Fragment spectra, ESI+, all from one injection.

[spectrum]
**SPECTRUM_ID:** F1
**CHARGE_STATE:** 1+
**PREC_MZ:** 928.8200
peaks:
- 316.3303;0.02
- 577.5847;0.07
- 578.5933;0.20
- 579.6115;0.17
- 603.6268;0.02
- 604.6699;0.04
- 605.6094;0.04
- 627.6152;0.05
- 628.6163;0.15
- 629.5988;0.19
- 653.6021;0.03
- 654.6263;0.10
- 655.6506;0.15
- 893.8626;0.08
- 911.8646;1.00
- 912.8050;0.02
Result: Ion formula probably C59H108NO6+. The selected precursor is its M+2 isotope peak. Retention 68.3 min.

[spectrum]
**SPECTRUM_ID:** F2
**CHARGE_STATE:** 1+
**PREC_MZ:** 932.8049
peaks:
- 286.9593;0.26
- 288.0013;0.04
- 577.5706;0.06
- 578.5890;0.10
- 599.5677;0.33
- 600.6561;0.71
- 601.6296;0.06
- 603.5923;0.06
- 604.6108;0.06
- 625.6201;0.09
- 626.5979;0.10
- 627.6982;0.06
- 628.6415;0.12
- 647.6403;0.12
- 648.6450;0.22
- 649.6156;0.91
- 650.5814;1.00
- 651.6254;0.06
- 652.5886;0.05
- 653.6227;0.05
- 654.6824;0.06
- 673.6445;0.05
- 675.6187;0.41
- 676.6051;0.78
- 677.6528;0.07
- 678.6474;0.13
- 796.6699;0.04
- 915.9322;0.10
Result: Ion formula probably C61H106NO5+. Retention 68.4 min.
Annotated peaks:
  676.6051: C46H78NO2+
  653.6227: C45H81O2+
  651.6254: C42H83O4+
  649.6156: C45H79NO+•
  648.6450: C46H82N+
  628.6415: C43H82NO+
  601.6296: C42H81O+
  578.5890: C38H76NO2+
  577.5706: C42H73+

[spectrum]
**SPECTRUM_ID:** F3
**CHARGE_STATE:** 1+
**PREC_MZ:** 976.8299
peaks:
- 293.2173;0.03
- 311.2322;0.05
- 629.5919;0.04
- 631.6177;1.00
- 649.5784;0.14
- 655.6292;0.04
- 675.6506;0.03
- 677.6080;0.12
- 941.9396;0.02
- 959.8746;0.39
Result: Ion formula probably C63H110NO6+. Retention 68.1 min.
Annotated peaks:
  677.6080: C43H81O5+
  631.6177: C46H79+

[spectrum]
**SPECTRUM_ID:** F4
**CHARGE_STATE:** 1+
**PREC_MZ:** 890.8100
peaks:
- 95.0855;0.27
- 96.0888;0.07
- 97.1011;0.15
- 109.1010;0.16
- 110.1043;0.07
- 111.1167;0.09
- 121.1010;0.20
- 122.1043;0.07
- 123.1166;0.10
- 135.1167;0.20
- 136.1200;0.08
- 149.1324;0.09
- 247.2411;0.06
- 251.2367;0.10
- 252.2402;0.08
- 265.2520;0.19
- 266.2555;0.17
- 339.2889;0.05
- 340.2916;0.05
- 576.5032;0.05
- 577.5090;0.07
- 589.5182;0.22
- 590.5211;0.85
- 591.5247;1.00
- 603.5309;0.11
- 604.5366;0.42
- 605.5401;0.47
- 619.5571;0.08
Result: Ion formula probably C56H106NO6+. The selected precursor is its M+2 isotope peak. Retention 68.1 min.

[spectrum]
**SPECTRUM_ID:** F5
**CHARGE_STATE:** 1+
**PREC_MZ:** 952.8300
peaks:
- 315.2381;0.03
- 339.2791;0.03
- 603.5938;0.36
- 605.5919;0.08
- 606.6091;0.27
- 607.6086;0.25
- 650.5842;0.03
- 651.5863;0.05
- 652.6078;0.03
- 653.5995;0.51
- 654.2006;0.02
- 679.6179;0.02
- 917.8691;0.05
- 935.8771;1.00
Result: Ion formula probably C61H110NO6+. This scan alone may not settle the call. Retention 68.2 min.

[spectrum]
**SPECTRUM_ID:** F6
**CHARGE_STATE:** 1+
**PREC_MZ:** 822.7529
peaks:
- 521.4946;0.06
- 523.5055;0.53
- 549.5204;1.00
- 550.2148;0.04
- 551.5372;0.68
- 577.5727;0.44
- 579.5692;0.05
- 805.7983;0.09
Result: Composition C51H100NO6+; not identified further. This scan alone may not settle the call. Retention 68.4 min.

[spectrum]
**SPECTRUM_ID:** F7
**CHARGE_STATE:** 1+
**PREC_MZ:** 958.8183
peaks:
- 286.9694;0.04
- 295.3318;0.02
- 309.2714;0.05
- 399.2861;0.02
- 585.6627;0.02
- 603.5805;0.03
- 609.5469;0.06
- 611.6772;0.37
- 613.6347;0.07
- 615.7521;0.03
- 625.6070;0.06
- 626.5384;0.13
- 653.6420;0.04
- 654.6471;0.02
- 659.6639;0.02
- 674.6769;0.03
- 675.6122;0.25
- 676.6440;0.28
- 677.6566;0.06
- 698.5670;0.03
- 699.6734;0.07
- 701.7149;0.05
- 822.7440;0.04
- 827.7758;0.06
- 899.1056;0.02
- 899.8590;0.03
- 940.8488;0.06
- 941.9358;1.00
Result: Ion formula probably C63H108NO5+. This ion alone may not settle the call. Retention 68.0 min.

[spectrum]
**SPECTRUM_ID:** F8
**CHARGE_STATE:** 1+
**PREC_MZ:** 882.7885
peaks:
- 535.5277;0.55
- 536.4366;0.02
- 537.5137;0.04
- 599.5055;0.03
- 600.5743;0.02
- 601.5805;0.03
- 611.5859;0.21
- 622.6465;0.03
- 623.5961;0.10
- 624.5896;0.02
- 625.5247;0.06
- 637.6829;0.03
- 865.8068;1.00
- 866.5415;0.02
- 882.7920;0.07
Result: Ion formula probably C57H104NO5+. This scan alone may not settle the call. Much of the strong signal is not assigned to this ion. Retention 68.1 min.

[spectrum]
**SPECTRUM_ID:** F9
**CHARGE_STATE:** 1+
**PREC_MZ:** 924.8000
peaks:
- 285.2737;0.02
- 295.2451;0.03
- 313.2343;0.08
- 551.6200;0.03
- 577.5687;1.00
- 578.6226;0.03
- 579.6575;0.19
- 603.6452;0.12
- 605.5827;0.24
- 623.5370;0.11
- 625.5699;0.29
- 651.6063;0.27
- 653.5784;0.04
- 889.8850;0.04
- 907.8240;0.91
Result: Ion formula probably C59H106NO6+. Retention 68.1 min.

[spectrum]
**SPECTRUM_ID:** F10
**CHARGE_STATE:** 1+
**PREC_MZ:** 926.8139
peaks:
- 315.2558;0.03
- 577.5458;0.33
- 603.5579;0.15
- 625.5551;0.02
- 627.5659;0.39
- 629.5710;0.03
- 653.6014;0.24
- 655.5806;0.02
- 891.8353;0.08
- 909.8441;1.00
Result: Ion formula probably C59H108NO6+. Retention 68.2 min.

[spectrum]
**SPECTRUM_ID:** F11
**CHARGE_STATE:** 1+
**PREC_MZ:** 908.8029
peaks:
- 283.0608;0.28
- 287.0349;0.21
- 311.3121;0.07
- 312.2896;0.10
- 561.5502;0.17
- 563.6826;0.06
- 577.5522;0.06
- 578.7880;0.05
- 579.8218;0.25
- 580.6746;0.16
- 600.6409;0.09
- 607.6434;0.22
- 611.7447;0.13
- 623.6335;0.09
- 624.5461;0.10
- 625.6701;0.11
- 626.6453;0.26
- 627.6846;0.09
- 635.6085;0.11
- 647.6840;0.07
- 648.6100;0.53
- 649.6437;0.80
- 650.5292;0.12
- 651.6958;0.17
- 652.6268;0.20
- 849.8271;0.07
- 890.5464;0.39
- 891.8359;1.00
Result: Ion formula probably C59H106NO5+. This scan alone may not settle the call. Retention 68.3 min.

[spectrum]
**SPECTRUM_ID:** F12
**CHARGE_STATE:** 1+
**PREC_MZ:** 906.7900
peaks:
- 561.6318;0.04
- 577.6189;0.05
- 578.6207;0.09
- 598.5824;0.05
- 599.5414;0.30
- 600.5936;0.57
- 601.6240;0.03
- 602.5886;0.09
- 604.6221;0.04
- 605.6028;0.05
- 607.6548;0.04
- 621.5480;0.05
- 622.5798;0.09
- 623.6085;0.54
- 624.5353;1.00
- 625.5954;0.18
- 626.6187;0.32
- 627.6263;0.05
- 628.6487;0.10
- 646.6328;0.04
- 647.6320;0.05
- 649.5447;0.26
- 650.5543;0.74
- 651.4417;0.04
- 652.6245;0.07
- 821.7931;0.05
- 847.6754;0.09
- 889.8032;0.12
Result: Ion formula probably C59H104NO5+. This ion alone may not settle the call. Retention 68.0 min.
Annotated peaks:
  652.6245: C41H82NO4+
  649.5447: C43H71NO3+•
  647.6320: C43H83O3+
  627.6263: C40H83O4+
  624.5353: C41H70NO3+
  605.6028: C44H77+
  602.5886: C40H76NO2+
  600.5936: C37H78NO4+
  578.6207: C39H80NO+
  561.6318: C40H81+

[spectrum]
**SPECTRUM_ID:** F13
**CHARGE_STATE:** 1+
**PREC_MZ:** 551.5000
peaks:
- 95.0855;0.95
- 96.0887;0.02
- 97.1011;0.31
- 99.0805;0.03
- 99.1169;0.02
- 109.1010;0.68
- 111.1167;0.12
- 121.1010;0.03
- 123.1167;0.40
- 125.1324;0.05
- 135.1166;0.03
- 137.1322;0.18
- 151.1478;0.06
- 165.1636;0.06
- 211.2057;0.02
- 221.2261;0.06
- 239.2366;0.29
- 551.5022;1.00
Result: Composition C35H67O4+; not identified further. Retention 67.9 min.
Annotated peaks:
  551.5022: C35H67O4+ precursor
  239.2366: C16H31O+
  221.2261: C16H29+
  165.1636: C12H21+
  151.1478: C11H19+
  137.1322: C10H17+
  125.1324: C9H17+
  123.1167: C9H15+
  111.1167: C8H15+
  109.1010: C8H13+
  97.1011: C7H13+
  95.0855: C7H11+

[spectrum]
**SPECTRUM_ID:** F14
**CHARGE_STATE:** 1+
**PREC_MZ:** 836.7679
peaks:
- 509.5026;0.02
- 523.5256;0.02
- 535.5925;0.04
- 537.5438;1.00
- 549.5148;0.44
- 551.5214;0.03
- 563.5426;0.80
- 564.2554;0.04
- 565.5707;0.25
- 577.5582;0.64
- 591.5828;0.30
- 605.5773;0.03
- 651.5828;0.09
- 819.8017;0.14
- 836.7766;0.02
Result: Composition C52H102NO6+; not identified further. This scan alone may not settle the call. Retention 67.9 min.

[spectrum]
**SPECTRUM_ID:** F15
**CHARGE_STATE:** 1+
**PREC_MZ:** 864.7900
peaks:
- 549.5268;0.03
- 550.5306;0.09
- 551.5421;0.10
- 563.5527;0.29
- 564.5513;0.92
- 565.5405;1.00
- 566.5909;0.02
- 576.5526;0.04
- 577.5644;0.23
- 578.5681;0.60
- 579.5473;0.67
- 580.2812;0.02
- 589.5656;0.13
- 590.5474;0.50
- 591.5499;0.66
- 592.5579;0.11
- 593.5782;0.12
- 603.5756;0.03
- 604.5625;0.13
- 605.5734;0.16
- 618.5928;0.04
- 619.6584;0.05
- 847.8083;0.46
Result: Ion formula probably C54H104NO6+. The selected precursor is its M+2 isotope peak. Retention 68.2 min.

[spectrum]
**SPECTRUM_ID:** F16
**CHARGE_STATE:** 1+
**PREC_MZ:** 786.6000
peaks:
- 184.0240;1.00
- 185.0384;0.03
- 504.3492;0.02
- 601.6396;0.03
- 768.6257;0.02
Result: Ion formula probably C44H85NO8P+. Retention 68.4 min.
Annotated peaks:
  184.0240: C7H6NO5+

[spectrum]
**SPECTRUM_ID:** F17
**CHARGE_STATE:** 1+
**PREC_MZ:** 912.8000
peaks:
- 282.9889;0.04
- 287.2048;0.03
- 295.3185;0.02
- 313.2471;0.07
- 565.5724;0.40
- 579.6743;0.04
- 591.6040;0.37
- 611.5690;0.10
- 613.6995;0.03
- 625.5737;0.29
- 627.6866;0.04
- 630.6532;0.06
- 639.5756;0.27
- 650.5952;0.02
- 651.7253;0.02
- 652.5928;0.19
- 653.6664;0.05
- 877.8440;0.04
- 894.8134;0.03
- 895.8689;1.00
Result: Ion formula probably C58H106NO6+. Retention 68.3 min.
Annotated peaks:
  630.6532: C43H84NO+
  625.5737: C39H77O5+
  591.6040: C40H79O2+
  565.5724: C41H73+

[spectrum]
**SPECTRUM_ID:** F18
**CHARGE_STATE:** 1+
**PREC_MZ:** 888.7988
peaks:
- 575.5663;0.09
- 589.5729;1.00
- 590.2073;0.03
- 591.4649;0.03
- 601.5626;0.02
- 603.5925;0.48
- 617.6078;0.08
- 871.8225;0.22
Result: Composition C56H106NO6+; not identified further. This scan alone may not settle the call. Retention 68.0 min.

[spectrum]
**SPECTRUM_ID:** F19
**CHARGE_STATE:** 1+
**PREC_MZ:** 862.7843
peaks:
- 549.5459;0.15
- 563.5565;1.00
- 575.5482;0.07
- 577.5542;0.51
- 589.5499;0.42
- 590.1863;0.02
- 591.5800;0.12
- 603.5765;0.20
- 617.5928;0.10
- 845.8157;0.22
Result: Composition C54H104NO6+; not identified further. This scan alone may not settle the call. Retention 68.0 min.

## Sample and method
Source: Homo sapiens
Mass spectrometer: LTQ Orbitrap Velos
Preparation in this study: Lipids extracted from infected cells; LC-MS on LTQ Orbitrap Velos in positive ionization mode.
Material: cells
Method: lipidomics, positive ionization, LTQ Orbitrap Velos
Time: 48 h post-infection
Treatment: icSARS-CoV delta ORF6 mutant infection
Dose: MOI 5
Strain: 2B4
Study: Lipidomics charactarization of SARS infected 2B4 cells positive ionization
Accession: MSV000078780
